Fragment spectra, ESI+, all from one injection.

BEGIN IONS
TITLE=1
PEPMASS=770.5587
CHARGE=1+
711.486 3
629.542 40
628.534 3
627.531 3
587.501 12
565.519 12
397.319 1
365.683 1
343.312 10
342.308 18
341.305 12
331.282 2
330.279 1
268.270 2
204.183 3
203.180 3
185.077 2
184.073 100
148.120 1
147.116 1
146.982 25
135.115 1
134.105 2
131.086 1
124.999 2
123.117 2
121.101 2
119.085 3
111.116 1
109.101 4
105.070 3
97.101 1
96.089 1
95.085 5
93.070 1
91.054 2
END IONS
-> Losses from the precursor: C2H8NO4P to 629.542. Low-mass fragments fit 95.085 C7H11+. No formula scored well. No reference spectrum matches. Observed at 21.1 min.

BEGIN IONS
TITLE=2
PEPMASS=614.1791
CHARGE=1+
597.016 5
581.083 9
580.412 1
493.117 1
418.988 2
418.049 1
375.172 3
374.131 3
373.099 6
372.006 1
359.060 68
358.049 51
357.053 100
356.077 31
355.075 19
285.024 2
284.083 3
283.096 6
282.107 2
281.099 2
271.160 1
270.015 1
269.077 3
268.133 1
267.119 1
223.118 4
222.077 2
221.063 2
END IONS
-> Formula candidates: C29H32N3O10S+, score 0.08. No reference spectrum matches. Observed at 20.2 min.

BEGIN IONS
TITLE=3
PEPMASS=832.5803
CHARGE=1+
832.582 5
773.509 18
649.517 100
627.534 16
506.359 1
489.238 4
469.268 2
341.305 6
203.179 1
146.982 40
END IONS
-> Losses from the precursor: C3H9N to 773.509. Assigned ions: 773.509 C43H75NaO8P+, 627.534 C41H71O4+, 489.238 C25H39NaO6P+, 341.305 C21H41O3+, 146.982 C2H5NaO4P+. A weak lead: PC 38:4, C46H84NO8P, [M+Na]+. Observed at 20.7 min.

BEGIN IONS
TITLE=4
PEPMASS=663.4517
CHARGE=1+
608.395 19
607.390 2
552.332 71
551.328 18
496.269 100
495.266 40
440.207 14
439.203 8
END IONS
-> Fragments: 551.328 C34H48O4P+, 495.266 C30H40O4P+, 439.203 C26H32O4P+. [M+H]+ of C42H63O4P, probably Tris(2,4-di-tert-butylphenyl)phosphate, CC(C)(C)c1ccc(OP(=O)(Oc2ccc(C(C)(C)C)cc2C(C)(C)C)Oc2ccc(C(C)(C)C)cc2C(C)(C)C)c(C(C)(C)C)c1. Observed at 21.0 min.

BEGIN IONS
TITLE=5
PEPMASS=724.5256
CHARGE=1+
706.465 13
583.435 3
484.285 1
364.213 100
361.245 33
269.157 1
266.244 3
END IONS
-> Ion formula probably C41H75NO7P+. This scan alone may not settle the call. Observed at 20.0 min.

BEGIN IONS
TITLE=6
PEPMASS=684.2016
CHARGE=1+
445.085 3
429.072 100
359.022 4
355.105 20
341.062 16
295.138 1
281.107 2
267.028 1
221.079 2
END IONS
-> Likely siloxane background ion. This scan alone may not settle the call. Observed at 21.5 min.

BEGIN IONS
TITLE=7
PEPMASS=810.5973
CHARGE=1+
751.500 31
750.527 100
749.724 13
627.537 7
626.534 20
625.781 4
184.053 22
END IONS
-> Ion formula probably C46H85NO8P+. This scan alone may not settle the call. Much of the strong signal is not assigned to this ion. Observed at 20.8 min.

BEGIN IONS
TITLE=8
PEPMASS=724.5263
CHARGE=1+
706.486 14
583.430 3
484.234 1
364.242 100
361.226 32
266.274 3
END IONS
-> Ion formula probably C41H75NO7P+. This scan alone may not settle the call. Observed at 20.2 min.

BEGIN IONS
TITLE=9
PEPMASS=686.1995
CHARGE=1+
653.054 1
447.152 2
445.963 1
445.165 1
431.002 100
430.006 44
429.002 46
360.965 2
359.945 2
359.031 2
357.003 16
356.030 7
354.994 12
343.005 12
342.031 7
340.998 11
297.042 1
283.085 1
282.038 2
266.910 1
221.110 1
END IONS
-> Likely siloxane background ion. This scan alone may not settle the call. Observed at 21.6 min.

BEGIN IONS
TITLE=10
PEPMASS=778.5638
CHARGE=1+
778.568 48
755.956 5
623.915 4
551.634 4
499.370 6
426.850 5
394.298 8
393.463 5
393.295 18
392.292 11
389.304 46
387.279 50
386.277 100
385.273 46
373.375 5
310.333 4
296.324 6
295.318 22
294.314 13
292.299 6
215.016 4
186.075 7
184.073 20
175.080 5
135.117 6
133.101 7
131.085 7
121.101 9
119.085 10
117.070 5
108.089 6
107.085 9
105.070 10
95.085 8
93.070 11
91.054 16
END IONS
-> Low-mass fragments fit 119.085 C9H11+, 93.070 C7H9+, 91.054 C7H7+. No formula scored well. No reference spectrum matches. Observed at 21.4 min.

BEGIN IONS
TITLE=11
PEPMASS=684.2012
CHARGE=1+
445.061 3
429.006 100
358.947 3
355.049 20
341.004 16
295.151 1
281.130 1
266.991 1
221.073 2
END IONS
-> Likely siloxane background ion. This scan alone may not settle the call. Observed at 21.6 min.

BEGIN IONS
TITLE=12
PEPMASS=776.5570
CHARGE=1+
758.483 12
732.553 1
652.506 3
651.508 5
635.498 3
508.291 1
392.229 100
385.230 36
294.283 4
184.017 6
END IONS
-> The ion is C45H79NO7P+. This scan alone may not settle the call. Observed at 21.4 min.

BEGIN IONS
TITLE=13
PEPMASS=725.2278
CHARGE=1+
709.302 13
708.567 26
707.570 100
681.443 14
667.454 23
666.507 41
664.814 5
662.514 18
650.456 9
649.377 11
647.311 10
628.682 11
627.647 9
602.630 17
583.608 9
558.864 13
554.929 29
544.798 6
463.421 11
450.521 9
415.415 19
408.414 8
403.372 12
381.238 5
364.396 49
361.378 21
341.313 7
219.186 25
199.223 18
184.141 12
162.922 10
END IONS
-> Ion formula probably C33H41O18+. This scan alone may not settle the call. Much of the strong signal is not assigned to this ion. Observed at 21.5 min.

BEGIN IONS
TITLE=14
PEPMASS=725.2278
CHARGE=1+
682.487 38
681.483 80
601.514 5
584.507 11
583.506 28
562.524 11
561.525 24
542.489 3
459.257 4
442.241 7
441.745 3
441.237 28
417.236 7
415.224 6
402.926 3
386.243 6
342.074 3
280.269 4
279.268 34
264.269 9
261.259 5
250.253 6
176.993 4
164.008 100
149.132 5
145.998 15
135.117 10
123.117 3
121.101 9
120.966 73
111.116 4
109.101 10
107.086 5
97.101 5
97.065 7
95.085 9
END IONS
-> Ion formula probably C33H41O18+. This scan alone may not settle the call. Much of the strong signal is not assigned to this ion. Observed at 21.7 min.

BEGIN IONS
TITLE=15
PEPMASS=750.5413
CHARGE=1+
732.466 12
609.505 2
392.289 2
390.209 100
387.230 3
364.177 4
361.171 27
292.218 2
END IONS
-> The ion is C43H77NO7P+. This scan alone may not settle the call. Observed at 20.4 min.

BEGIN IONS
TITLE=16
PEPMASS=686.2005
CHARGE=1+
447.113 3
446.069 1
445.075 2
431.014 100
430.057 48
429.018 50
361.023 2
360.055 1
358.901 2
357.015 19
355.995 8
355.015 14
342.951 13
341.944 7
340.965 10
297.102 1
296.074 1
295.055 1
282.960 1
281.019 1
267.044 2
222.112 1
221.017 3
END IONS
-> Likely siloxane background ion. This scan alone may not settle the call. Observed at 21.5 min.

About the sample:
Sample origin: Homo sapiens
Acquired on: LTQ Velos ETD
Study design: Plasma lipidomics (LC-MS/MS) of people in a rare undiagnosed disease network, their relatives and a reference population without known metabolic disease. The design supports comparing patient and family samples against reference individuals, with blanks and NIST plasma QCs monitoring data quality.
Sample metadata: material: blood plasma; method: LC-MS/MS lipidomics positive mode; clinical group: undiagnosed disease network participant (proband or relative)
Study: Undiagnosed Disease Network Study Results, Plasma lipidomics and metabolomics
